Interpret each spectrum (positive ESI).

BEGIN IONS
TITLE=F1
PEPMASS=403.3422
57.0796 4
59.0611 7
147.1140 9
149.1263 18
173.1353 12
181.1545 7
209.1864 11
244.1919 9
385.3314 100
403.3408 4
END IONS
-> Losses from the precursor: H2O to 385.3314. Tentative composition C23H47O5+. A better scan would help confirm this. Estimated probability 0.71. Elutes at 3.5 min.

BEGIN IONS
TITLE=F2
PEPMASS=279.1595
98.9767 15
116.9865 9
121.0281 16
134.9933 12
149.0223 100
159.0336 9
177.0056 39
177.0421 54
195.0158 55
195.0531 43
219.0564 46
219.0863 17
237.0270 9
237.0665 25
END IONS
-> Ion formula C16H23O4+; adduct and structure open. Much of the strong signal is not assigned to this ion. Elutes at 3.9 min.

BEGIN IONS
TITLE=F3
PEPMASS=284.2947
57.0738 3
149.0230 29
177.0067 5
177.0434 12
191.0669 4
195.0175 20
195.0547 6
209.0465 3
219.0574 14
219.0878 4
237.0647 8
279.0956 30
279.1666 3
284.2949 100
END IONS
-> Ion formula C18H38NO+; adduct and structure open. Elutes at 3.5 min.

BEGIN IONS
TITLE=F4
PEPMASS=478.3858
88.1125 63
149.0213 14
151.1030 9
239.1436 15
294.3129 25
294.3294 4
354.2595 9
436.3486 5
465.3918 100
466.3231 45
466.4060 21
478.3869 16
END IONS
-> Tentative composition C29H52NO4+. A better scan would help confirm this. Much of the strong signal is not assigned to this ion. Elutes at 3.0 min.

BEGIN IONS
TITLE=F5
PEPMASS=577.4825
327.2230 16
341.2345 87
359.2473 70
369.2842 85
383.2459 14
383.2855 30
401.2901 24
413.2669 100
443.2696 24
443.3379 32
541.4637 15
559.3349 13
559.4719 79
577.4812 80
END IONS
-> Losses from the precursor: H2O to 559.4719, 2 H2O to 541.4637. Tentative composition C36H65O5+. Much of the strong signal is not assigned to this ion. Elutes at 3.2 min.

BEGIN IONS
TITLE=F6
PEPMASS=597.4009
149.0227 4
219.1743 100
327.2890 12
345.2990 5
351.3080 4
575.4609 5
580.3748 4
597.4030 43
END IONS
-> Tentatively Cn1c(=O)n(Cc2cc(C(C)(C)C)c(O)c(C(C)(C)C)c2)c(=O)n(Cc2cc(C(C)(C)C)c(O)c(C(C)(C)C)c2)c1=O (C34H49N3O5, [M+NH4]+). A better scan would help confirm this. Estimated probability 0.58. Elutes at 3.2 min.
Structure candidates for C34H49N3O5 [M+NH4]+, most likely first: Cn1c(=O)n(Cc2cc(C(C)(C)C)c(O)c(C(C)(C)C)c2)c(=O)n(Cc2cc(C(C)(C)C)c(O)c(C(C)(C)C)c2)c1=O (0.58); not listed (0.42)

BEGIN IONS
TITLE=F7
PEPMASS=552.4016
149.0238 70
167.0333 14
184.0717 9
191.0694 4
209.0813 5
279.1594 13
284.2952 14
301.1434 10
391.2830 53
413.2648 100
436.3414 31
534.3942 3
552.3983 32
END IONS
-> A weak lead: LPC 20:0, C28H58NO7P, [M+H]+. A better scan would help confirm this. Estimated probability 0.67. Elutes at 3.5 min.

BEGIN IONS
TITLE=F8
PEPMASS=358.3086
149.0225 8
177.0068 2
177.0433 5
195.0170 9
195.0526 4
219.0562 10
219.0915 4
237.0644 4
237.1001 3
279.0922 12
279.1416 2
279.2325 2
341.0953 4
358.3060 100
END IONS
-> Tentative composition C22H41NNaO+. This ion alone may not settle the call. Elutes at 3.9 min.

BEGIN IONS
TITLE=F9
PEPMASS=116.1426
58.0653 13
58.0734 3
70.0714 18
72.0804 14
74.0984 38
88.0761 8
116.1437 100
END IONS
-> Ion formula C7H18N+; adduct and structure open. A better scan would help confirm this. Elutes at 3.2 min.

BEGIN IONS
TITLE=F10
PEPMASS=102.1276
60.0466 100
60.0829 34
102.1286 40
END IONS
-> Tentative composition C6H16N+. Much of the strong signal is not assigned to this ion. Elutes at 3.1 min.

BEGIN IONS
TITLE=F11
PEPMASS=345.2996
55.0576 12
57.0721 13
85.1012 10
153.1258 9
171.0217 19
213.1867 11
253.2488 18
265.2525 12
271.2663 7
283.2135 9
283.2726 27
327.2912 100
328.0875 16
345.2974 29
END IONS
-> A weak lead: MG 17:0, C20H40O4, [M+H]+. Estimated probability 0.51. Elutes at 3.1 min.

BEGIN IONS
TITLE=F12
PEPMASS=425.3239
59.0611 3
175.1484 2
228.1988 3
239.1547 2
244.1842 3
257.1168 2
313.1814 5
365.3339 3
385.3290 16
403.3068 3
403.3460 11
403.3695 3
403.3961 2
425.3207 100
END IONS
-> Tentative composition C23H46NaO5+. This ion alone may not settle the call. Elutes at 3.5 min.

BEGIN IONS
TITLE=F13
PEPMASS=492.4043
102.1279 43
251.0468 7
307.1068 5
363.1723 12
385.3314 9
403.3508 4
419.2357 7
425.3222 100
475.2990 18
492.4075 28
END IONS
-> Tentative composition C30H54NO4+. A better scan would help confirm this. Much of the strong signal is not assigned to this ion. Elutes at 3.5 min.

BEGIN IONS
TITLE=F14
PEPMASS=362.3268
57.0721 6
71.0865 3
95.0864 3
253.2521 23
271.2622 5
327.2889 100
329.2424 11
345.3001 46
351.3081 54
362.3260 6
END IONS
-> Losses from the precursor: NH3 to 345.3001, H2O + NH3 to 327.2889. Likely the lipid MG 17:0 (C20H40O4, [M+NH4]+). Estimated probability 0.80. Elutes at 3.2 min.

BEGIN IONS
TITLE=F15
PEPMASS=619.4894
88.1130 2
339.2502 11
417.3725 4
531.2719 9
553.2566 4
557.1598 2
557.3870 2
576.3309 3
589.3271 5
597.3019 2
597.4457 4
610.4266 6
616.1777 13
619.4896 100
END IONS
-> Ion formula C36H68NaO6+; adduct and structure open. This ion alone may not settle the call. Elutes at 2.9 min.

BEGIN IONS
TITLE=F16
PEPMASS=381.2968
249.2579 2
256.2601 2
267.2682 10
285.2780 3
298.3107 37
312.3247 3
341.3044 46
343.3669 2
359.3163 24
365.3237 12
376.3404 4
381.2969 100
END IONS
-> Ion formula C21H42NaO4+; adduct and structure open. This ion alone may not settle the call. Elutes at 3.7 min.

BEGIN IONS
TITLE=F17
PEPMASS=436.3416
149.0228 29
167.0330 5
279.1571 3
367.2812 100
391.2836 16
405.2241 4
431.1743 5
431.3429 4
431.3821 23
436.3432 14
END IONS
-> Losses from the precursor: C2H7N to 391.2836. Ion formula C26H46NO4+; adduct and structure open. A better scan would help confirm this. Elutes at 3.3 min.

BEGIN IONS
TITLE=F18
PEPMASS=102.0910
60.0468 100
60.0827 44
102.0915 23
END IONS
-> Tentative composition C5H12NO+. Much of the strong signal is not assigned to this ion. Elutes at 3.6 min.

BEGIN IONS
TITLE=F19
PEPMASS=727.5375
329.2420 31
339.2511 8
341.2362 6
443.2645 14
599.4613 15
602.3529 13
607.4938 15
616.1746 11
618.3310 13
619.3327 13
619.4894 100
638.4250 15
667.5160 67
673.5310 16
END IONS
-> Losses from the precursor: C2H4O2 to 667.5160. Tentative formulas, best first: C40H76N2O7P+ 0.14. Elutes at 3.2 min.

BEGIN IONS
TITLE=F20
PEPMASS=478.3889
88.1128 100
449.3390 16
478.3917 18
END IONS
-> Tentative composition C29H52NO4+. A better scan would help confirm this. Estimated probability 0.67. Elutes at 3.6 min.

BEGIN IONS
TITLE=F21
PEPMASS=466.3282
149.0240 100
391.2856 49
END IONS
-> Ion C23H49NO6P+, likely [M+H]+ of C23H48NO6P; structure open. A better scan would help confirm this. Estimated probability 0.83. Elutes at 3.0 min.

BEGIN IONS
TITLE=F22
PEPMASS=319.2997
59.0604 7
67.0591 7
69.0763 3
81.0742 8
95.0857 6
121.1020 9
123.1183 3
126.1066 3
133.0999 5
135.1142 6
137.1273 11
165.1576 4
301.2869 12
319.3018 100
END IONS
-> Low-mass fragments fit 121.1020 C9H13+, 95.0857 C7H11+, 59.0604 C2H7N2+. Elutes at 3.9 min.

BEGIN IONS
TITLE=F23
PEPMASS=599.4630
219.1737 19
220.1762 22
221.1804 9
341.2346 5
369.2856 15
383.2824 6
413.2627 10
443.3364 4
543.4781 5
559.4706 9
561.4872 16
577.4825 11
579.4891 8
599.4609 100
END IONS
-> Tentative composition C36H64NaO5+. This ion alone may not settle the call. Elutes at 3.2 min.

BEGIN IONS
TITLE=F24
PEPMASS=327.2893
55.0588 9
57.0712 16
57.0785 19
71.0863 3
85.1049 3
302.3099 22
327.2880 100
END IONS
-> Tentative composition C20H39O3+. A better scan would help confirm this. Elutes at 3.2 min.

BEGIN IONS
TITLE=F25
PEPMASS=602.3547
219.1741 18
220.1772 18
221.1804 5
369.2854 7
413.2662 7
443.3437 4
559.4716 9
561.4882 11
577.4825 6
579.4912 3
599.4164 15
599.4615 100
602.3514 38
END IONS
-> Tentative composition C34H49N3NaO5+. This ion alone may not settle the call. Much of the strong signal is not assigned to this ion. Elutes at 3.2 min.

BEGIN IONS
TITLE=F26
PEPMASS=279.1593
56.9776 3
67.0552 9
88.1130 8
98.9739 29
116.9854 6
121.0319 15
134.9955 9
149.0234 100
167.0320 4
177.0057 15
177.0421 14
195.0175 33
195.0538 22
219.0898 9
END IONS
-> Ion C16H23O4+, likely [M+H]+ of C16H22O4; structure open. Elutes at 3.5 min.

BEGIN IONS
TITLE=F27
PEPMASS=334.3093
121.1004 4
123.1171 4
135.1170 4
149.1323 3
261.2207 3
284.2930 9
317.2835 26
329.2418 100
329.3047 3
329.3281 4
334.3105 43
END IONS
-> Losses from the precursor: NH3 to 317.2835. Ion formula C22H40NO+; adduct and structure open. A better scan would help confirm this. Much of the strong signal is not assigned to this ion. Elutes at 3.4 min.

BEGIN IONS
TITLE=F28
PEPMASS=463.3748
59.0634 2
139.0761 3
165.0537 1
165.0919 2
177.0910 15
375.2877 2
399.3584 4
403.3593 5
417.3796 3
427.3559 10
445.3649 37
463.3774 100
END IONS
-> Losses from the precursor: H2O to 445.3649, 2 H2O to 427.3559, CH2O2 + H2O to 399.3584. Ion C29H51O4+, likely [M+H]+ of C29H50O4; structure open. Estimated probability 0.86. Elutes at 3.4 min.
Structure candidates for C29H50O4 [M+H]+, most likely first: CC1=C(C)C(=O)C2(CCC(C)(O)CCCC(C)CCCC(C)CCCC(C)C)OC2(C)C1=O (0.12); Alpha-Tocospiro A, CC(=O)C1(O)C(C)=C(C)C(=O)C12CCC(C)(CCCC(C)CCCC(C)CCCC(C)C)O2 (0.11); CC1=C(CCC(C)(O)CCCC(C)CCCC(C)CCCC(C)C)C(=O)C2(C)OC2(C)C1=O (0.11); CC(=O)C12OC(C)(CCCC(C)CCCC(C)CCCC(C)C)CCC1(O)C(=O)C(C)=C2C (0.05); CC1=C2CCC(C)(CCCC(C)CCCC(C)CCCC(C)C)OC23OC3(C)C(C)(O)C1=O (0.03); not listed (0.58)

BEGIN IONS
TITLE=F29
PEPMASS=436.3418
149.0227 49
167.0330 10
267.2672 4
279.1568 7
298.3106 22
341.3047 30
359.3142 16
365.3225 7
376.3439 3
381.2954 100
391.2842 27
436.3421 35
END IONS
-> Losses from the precursor: C2H7N to 391.2842. Ion formula C26H46NO4+; adduct and structure open. Class: Benzene and substituted derivatives. A better scan would help confirm this. Estimated probability 0.93. Elutes at 3.7 min.

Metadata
Sample origin: Homo sapiens
Study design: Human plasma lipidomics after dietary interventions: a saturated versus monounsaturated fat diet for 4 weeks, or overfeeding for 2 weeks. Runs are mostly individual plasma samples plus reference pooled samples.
Material: plasma
Data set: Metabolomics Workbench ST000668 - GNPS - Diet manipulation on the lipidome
